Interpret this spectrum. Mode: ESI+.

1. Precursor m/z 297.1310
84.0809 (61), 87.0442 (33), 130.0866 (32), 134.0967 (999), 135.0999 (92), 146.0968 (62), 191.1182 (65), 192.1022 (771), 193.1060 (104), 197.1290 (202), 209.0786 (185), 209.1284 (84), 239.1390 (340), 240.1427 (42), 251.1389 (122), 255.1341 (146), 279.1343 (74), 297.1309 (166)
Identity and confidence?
Ion formula probably C13H22NaO6+. This scan alone may not settle the call. Some main peaks are unassigned, so the spectrum may be mixed. Retention 2.6 min.

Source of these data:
Organism: Mus musculus
MS platform: Q Exactive
Treatment: mono-colonized with Lactobacillus reuteri
Material: feces
Project: Mono-Colonized GF Reporter Mice
